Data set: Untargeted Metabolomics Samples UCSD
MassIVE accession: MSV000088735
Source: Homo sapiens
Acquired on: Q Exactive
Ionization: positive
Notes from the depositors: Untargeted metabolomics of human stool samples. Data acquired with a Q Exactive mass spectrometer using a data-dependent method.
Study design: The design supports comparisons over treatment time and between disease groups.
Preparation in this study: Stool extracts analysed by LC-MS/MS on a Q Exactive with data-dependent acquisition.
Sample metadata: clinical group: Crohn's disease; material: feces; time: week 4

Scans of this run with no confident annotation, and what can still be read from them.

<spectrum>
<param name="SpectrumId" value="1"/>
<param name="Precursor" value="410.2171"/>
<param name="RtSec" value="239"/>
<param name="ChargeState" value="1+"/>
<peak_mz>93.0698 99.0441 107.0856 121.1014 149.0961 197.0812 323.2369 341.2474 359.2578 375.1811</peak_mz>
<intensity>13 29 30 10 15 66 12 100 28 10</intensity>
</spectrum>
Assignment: Mass differences fit H2O + NH3 to 375.1811. By mass alone: 149.0961 C10H13O+, 121.1014 C9H13+, 107.0856 C8H11+, 99.0441 C5H7O2+, 93.0698 C7H9+.

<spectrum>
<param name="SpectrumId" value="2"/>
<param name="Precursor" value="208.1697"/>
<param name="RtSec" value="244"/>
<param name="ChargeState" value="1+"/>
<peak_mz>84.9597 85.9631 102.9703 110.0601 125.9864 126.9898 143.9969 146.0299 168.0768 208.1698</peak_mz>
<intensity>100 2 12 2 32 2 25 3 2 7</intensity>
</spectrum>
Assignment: Composition C13H22NO+; not identified further. This ion alone may not settle the call. Some main peaks are unassigned, so the spectrum may be mixed.

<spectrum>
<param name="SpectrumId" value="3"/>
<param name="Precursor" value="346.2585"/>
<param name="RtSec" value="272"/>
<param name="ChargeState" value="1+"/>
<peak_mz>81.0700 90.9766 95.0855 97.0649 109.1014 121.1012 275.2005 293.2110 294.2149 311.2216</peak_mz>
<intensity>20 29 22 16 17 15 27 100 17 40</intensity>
<assignment>"C6H9+" "" "C7H11+" "C6H9O+" "C8H13+" "C9H13+" "C18H27O2+ (H9NO3 lost)" "C18H29O3+ (2 H2O + NH3 lost)" "" "C18H31O4+ (H2O + NH3 lost)"</assignment>
</spectrum>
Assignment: Ion formula probably C18H36NO5+. This ion alone may not settle the call.
